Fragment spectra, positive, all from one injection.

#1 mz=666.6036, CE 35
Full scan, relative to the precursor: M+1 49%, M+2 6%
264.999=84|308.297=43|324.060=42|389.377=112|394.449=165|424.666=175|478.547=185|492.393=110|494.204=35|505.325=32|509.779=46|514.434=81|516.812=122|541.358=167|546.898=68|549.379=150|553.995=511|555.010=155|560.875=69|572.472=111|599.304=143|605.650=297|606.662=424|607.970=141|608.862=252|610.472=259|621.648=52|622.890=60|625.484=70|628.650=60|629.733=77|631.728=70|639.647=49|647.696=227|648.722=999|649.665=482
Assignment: Tentative composition C41H80NO5+. A better scan would help confirm this. Much of the strong signal is not assigned to this ion. Retention time: 103.3 min.

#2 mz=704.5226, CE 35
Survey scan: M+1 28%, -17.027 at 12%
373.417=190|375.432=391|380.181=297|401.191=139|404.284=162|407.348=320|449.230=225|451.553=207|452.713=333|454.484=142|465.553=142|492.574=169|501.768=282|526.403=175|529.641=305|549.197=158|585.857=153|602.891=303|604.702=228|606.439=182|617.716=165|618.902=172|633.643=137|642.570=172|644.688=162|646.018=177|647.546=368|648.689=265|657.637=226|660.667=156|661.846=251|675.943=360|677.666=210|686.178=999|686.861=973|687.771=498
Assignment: Tentative composition C38H75NO8P+. Much of the strong signal is not assigned to this ion. Retention time: 103.3 min.

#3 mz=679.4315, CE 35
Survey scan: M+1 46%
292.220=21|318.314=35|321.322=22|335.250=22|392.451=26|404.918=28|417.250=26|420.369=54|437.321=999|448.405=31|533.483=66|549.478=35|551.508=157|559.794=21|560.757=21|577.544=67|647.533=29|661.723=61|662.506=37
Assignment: Tentative formulas, best first: C40H59N2O7+ (score 0.14, explains 44%). Retention time: 103.3 min.

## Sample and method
Listed for the study as a whole: Petroselinum crispum, blank sample
Instrument: LTQ-FT (Thermo Fisher Scientific)
Sample: tissue: root; cultivar: Paramount; treatment: cultivation shelf grown, 34S labeled
Study: LC-MS analysis of parsley
Accession: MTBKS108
